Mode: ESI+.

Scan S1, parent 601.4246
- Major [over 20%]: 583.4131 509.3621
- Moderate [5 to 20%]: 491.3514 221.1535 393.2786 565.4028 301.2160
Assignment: Ion formula probably C40H57O4+. tR 32.9 min.
Peak assignments: 221.1535 C14H21O2+; 301.2160 C20H29O2+; 393.2786 C27H37O2+; 491.3514 C33H47O3+; 509.3621 C33H49O4+; 565.4028 C40H53O2+; 583.4131 C40H55O3+

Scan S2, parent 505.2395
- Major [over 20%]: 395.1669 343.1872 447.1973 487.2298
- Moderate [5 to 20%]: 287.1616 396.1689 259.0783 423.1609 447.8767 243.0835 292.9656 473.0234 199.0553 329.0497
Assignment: Precursor loses H2O to 487.2298, C6H10O5 to 343.1872. tR 32.8 min.

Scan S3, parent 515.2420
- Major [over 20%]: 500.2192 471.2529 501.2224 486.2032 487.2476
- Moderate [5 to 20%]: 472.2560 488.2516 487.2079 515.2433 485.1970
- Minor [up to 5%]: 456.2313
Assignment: Precursor loses CO to 487.2476, CO2 to 471.2529. tR 32.4 min.

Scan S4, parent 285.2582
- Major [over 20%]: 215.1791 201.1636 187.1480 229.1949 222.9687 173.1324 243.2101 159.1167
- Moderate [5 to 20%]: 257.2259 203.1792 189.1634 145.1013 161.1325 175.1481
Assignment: Ion formula probably C21H33+. tR 31.9 min.
Peak assignments: 145.1013 C11H13+; 159.1167 C12H15+; 161.1325 C12H17+; 173.1324 C13H17+; 175.1481 C13H19+; 187.1480 C14H19+; 189.1634 C14H21+; 201.1636 C15H21+; 203.1792 C15H23+; 215.1791 C16H23+; 229.1949 C17H25+; 243.2101 C18H27+; 257.2259 C19H29+

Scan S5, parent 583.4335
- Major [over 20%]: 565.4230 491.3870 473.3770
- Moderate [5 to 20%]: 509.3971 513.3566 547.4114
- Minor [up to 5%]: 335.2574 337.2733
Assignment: Ranked ion formulas (unconfirmed): C35H60NaO5+, score 0.41. Precursor loses H2O to 565.4230. tR 31.2 min.

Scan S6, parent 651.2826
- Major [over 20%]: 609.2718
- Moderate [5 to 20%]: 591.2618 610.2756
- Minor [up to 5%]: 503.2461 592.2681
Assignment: Precursor loses C2H2O to 609.2718, C2H4O2 to 591.2618. tR 34.6 min.

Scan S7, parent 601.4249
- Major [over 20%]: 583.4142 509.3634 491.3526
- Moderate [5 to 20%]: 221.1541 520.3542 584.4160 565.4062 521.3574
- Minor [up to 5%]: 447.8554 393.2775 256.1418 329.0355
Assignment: Ion formula probably C40H57O4+. tR 33.4 min.
Peak assignments: 221.1541 C14H21O2+; 491.3526 C33H47O3+; 509.3634 C33H49O4+; 520.3542 C34H48O4+•; 583.4142 C40H55O3+

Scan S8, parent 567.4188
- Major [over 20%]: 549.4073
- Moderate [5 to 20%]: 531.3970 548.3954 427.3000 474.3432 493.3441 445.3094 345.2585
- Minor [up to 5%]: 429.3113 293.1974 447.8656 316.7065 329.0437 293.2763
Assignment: Precursor loses H2O to 549.4073, 2 H2O to 531.3970. tR 30.7 min.

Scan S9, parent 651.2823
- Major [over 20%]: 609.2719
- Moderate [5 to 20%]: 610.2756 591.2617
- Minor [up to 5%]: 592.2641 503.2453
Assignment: Precursor loses C2H2O to 609.2719, C2H4O2 to 591.2617. tR 34.7 min.

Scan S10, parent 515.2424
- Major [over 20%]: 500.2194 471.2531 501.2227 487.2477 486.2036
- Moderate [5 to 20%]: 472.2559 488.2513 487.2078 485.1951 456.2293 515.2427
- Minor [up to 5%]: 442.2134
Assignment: Precursor loses CO to 487.2477, CO2 to 471.2531. tR 32.3 min.

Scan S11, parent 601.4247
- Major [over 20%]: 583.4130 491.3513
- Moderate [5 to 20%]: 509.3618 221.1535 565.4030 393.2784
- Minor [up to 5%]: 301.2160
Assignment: Ion formula probably C40H57O4+. tR 32.8 min.
Peak assignments: 221.1535 C14H21O2+; 301.2160 C20H29O2+; 393.2784 C27H37O2+; 491.3513 C33H47O3+; 509.3618 C33H49O4+; 565.4030 C40H53O2+; 583.4130 C40H55O3+

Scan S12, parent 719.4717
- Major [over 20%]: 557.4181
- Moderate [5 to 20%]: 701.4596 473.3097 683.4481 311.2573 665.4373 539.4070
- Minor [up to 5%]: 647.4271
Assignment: Ranked ion formulas (unconfirmed): C39H68NaO10+, score 0.12. Precursor loses H2O to 701.4596, C6H10O5 to 557.4181. tR 32.2 min.

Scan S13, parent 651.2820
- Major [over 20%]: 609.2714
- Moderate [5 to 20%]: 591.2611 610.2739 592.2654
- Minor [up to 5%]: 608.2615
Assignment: Precursor loses C2H2O to 609.2714, C2H4O2 to 591.2611. tR 34.4 min.

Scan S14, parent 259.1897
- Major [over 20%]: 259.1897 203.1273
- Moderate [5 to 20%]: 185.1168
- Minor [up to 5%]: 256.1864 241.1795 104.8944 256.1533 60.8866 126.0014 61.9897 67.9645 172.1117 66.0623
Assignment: Likely formula C14H26O4 ([M+H]+, ion C14H27O4+). This scan alone may not settle the call. tR 30.5 min.
Chance of each structure for C14H26O4 [M+H]+: dibutyladipate, CCCCOC(=O)CCCCC(=O)OCCCC 7%; Diisobutyl adipate, CC(C)COC(=O)CCCCC(=O)OCC(C)C 3%; 10-butoxy-10-oxodecanoic acid, CCCCOC(=O)CCCCCCCCC(=O)O (in silico) 3%; something else 87%
Peak assignments: 185.1168 C10H17O3+; 203.1273 C10H19O4+; 241.1795 C14H25O3+; 259.1897 precursor

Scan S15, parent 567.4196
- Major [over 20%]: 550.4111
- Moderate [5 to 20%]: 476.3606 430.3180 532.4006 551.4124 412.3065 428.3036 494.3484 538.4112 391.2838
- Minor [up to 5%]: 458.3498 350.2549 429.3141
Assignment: Ion formula C40H55O2+; adduct and structure open. This scan alone may not settle the call. Some main peaks are unassigned, so the spectrum may be mixed. tR 30.1 min.

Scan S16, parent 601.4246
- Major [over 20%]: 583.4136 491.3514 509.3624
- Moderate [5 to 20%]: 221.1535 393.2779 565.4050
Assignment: Ion formula probably C40H57O4+. tR 33.0 min.
Peak assignments: 221.1535 C14H21O2+; 393.2779 C27H37O2+; 491.3514 C33H47O3+; 509.3624 C33H49O4+; 565.4050 C40H53O2+; 583.4136 C40H55O3+

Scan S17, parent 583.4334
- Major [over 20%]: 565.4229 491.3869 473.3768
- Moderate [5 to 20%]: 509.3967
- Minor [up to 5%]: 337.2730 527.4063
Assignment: Ranked ion formulas (unconfirmed): C35H60NaO5+, score 0.42. Precursor loses H2O to 565.4229. tR 31.1 min.

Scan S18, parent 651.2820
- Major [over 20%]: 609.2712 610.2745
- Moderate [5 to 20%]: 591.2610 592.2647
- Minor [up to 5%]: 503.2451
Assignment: Precursor loses C2H2O to 609.2712, C2H4O2 to 591.2610. tR 34.4 min.

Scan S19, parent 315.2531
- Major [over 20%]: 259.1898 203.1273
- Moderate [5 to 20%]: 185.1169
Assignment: Likely Dibutyl sebacate, CCCCOC(=O)CCCCCCCCC(=O)OCCCC (C18H34O4, [M+H]+). tR 30.6 min.
Chance of each structure for C18H34O4 [M+H]+: Dibutyl sebacate, CCCCOC(=O)CCCCCCCCC(=O)OCCCC 87%; something else 13%
Peak assignments: 185.1169 C10H17O3+; 203.1273 C10H19O4+; 259.1898 C14H27O4+ (*OC(=O)CCCCCCCCC(=O)OCCCC)

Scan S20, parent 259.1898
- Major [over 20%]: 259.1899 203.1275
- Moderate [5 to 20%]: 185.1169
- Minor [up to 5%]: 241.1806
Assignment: Likely formula C14H26O4 ([M+H]+, ion C14H27O4+). This scan alone may not settle the call. tR 30.4 min.
Chance of each structure for C14H26O4 [M+H]+: dibutyladipate, CCCCOC(=O)CCCCC(=O)OCCCC 8%; Diisobutyl adipate, CC(C)COC(=O)CCCCC(=O)OCC(C)C 4%; 10-butoxy-10-oxodecanoic acid, CCCCOC(=O)CCCCCCCCC(=O)O (in silico) 3%; something else 85%
Peak assignments: 185.1169 C10H17O3+; 203.1275 C10H19O4+; 241.1806 C14H25O3+; 259.1899 precursor

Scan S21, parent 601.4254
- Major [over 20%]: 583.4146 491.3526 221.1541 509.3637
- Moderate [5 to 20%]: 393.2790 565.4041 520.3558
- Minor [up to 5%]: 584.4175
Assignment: Ion formula probably C40H57O4+. tR 33.6 min.
Peak assignments: 221.1541 C14H21O2+; 393.2790 C27H37O2+; 491.3526 C33H47O3+; 509.3637 C33H49O4+; 565.4041 C40H53O2+; 583.4146 C40H55O3+

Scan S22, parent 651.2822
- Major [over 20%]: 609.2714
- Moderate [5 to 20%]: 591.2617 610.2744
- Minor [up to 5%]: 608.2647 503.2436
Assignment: Precursor loses C2H2O to 609.2714, C2H4O2 to 591.2617. tR 34.5 min.

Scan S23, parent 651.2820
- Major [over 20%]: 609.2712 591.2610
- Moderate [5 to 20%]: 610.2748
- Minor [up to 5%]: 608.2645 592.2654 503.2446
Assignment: Precursor loses C2H2O to 609.2712, C2H4O2 to 591.2610. tR 34.3 min.

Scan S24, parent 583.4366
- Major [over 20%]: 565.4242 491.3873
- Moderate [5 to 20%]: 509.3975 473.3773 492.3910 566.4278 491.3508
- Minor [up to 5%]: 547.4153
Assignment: Ranked ion formulas (unconfirmed): C37H59O5+, score 0.93. Under C37H59O5+: fragment formulas: 565.4242 C37H57O4+, 547.4153 C37H55O3+, 509.3975 C34H53O3+, 491.3873 C34H51O2+, 473.3773 C34H49O+. tR 31.4 min.

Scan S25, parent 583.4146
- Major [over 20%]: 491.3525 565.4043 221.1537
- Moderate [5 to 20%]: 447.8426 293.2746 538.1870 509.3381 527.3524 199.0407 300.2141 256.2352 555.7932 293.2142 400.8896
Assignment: Ion formula probably C40H55O3+. tR 33.7 min.
Peak assignments: 221.1537 C14H21O2+; 491.3525 C33H47O3+; 527.3524 C36H47O3+; 565.4043 C40H53O2+

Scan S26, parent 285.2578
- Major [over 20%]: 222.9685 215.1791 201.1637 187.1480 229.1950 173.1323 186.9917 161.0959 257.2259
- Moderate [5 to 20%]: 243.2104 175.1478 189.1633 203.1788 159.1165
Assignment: Ion formula probably C21H33+. tR 31.6 min.
Peak assignments: 159.1165 C12H15+; 173.1323 C13H17+; 175.1478 C13H19+; 187.1480 C14H19+; 189.1633 C14H21+; 201.1637 C15H21+; 203.1788 C15H23+; 215.1791 C16H23+; 229.1950 C17H25+; 243.2104 C18H27+; 257.2259 C19H29+

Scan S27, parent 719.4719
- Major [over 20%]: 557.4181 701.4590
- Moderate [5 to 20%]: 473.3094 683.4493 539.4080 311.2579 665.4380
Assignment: Precursor loses 2 H2O to 683.4493, C6H10O5 to 557.4181. tR 32.1 min.

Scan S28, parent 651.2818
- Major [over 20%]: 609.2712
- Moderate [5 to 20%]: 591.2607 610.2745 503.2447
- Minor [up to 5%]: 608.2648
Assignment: Precursor loses C2H2O to 609.2712, C2H4O2 to 591.2607. tR 34.2 min.

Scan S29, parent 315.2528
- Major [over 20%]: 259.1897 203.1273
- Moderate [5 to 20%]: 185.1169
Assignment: Likely Dibutyl sebacate, CCCCOC(=O)CCCCCCCCC(=O)OCCCC (C18H34O4, [M+H]+). Class: Fatty Acyls. tR 30.5 min.
Chance of each structure for C18H34O4 [M+H]+: Dibutyl sebacate, CCCCOC(=O)CCCCCCCCC(=O)OCCCC 87%; something else 13%
Peak assignments: 185.1169 C10H17O3+; 203.1273 C10H19O4+; 259.1897 C14H27O4+ (*OC(=O)CCCCCCCCC(=O)OCCCC)

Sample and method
Species: Cladophora sp.
Acquired on: LTQ Orbitrap
Extract: ethyl acetate
Material: seaweed tissue extract
Project: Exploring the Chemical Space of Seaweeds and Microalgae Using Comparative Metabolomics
